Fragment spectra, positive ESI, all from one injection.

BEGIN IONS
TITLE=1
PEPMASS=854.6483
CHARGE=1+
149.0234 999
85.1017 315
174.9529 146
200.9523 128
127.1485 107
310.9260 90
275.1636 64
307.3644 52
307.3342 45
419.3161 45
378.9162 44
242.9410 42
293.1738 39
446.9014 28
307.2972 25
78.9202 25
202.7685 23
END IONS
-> Best ion formula, uncertain: C52H88NO8+. Another ion of the same compound would help confirm this. Estimated probability 0.72. Eluted at 533 s.
Fragment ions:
- 419.3161 C26H43O4+
- 275.1636 C17H23O3+
- 149.0234 C8H5O3+
- 127.1485 C9H19+
- 85.1017 C6H13+

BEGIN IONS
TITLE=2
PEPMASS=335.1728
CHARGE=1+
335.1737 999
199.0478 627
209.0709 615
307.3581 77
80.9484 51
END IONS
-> Likely formula C19H24N2O2 ([M+Na]+, ion C19H24N2NaO2+). Another ion of the same compound would help confirm this. Estimated probability 0.70. Eluted at 393 s.
Fragment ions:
- 335.1737 C19H24N2NaO2+ (precursor)
- 209.0709 C13H9N2O+
- 199.0478 C9H8N2NaO2+

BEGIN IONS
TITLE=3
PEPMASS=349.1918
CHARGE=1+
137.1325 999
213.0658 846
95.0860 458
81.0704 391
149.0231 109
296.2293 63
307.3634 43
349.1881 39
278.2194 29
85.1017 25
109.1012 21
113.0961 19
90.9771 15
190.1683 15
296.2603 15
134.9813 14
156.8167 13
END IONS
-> Likely formula C22H24N2O2 ([M+H]+, ion C22H25N2O2+). Estimated probability 0.77. Eluted at 368 s.
Fragment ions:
- 349.1881 C22H25N2O2+ (precursor)
- 213.0658 C12H9N2O2+
- 137.1325 C10H17+
- 95.0860 C7H11+
- 81.0704 C6H9+
Chance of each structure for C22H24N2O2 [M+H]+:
- 1-hydroxy-7-oxolavanducyanin, CC1=C(Cn2c3cc(=O)ccc-3nc3c(O)cccc32)CCC(C)(C)C1: 14%
- Phenaziterpene A, CC(C)=CCCC(C)=CCOc1cccc2nc3c(O)cccc3nc12: 5%
- Phenazine SC, CC(C)=CCCC(C)=CCOc1ccc(O)c2nc3ccccc3nc12: 4%
- none of these: 77%

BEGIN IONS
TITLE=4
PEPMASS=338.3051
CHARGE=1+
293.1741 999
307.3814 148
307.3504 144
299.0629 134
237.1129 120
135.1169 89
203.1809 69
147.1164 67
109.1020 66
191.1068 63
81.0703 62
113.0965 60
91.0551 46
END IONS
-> Fragments with one fitting formula: 135.1169 C10H15+, 113.0965 C7H13O+, 109.1020 C8H13+, 81.0703 C6H9+. Eluted at 407 s.

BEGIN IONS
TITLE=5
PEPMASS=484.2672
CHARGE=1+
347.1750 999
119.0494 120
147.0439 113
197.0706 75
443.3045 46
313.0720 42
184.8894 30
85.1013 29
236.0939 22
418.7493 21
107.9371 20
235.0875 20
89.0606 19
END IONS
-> Best ion formula, uncertain: C26H39NNaO6+. Another ion of the same compound would help confirm this. Estimated probability 0.67. Eluted at 419 s.
Fragment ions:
- 347.1750 C19H25NO5+•
- 147.0439 C9H7O2+
- 119.0494 C8H7O+

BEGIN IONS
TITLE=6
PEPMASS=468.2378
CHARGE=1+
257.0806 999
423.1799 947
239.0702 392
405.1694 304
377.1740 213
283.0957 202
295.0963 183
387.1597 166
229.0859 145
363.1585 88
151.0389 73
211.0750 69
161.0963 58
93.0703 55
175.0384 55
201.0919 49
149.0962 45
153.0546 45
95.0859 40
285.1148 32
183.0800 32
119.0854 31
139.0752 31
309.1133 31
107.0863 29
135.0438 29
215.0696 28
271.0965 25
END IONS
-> Best ion formula, uncertain: C27H34NO6+. Estimated probability 0.76. Eluted at 380 s.
Fragment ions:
- 423.1799 C25H27O6+
- 405.1694 C25H25O5+
- 387.1597 C25H23O4+
- 377.1740 C24H25O4+
- 363.1585 C23H23O4+
- 295.0963 C18H15O4+
- 257.0806 C15H13O4+
- 239.0702 C15H11O3+
- 229.0859 C14H13O3+
- 211.0750 C14H11O2+
- 201.0919 C13H13O2+
- 161.0963 C11H13O+
- 153.0546 C8H9O3+
- 151.0389 C8H7O3+
- 149.0962 C10H13O+
- 95.0859 C7H11+
- 93.0703 C7H9+

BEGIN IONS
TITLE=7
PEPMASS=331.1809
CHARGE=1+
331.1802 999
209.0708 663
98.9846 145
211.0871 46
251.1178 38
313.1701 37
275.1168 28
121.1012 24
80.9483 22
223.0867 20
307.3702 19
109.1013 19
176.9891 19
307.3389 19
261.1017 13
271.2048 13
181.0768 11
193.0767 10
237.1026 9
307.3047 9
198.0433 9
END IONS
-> Best ion formula, uncertain: C22H23N2O+. Another ion of the same compound would help confirm this. Estimated probability 0.58. Eluted at 418 s.
Fragment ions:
- 331.1802 C22H23N2O+ (precursor)
- 313.1701 C22H21N2+
- 251.1178 C16H15N2O+
- 211.0871 C13H11N2O+
- 209.0708 C13H9N2O+

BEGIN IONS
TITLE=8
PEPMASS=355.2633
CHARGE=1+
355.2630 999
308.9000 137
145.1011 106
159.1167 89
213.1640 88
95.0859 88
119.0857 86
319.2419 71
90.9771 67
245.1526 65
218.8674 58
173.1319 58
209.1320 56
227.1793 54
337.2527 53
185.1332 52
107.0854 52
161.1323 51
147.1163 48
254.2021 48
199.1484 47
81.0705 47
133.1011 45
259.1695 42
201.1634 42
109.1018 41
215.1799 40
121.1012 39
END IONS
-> Ion formula C24H35O2+; adduct and structure open. Class: Steroids and steroid derivatives. Estimated probability 0.99. Eluted at 359 s.
Fragment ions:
- 355.2630 C24H35O2+ (precursor)
- 337.2527 C24H33O+
- 319.2419 C24H31+
- 259.1695 C17H23O2+
- 227.1793 C17H23+
- 215.1799 C16H23+
- 213.1640 C16H21+
- 209.1320 C16H17+
- 201.1634 C15H21+
- 199.1484 C15H19+
- 185.1332 C14H17+
- 161.1323 C12H17+
- 159.1167 C12H15+
- 147.1163 C11H15+
- 145.1011 C11H13+
- 133.1011 C10H13+
- 121.1012 C9H13+
- 119.0857 C9H11+
- 109.1018 C8H13+
- 107.0854 C8H11+
- 95.0859 C7H11+
- 81.0705 C6H9+

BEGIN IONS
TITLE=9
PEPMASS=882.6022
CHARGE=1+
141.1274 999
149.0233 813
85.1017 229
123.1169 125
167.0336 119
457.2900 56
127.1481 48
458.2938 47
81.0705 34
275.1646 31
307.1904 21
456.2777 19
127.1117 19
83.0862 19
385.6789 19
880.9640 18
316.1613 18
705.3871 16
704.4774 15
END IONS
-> Fragments with one fitting formula: 123.1169 C9H15+, 85.1017 C6H13+. Eluted at 437 s.

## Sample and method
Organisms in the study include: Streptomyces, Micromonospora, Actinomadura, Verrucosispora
MS platform: Q Exactive
Study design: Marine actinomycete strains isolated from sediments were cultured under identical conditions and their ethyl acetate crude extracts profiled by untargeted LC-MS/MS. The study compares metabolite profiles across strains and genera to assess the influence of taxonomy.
Sample metadata: material: bacterial culture crude extract; method: Q Exactive, C18, positive mode; time: 7 days; extract: ethyl acetate; strain: PTE-042; medium: medium A1
Study: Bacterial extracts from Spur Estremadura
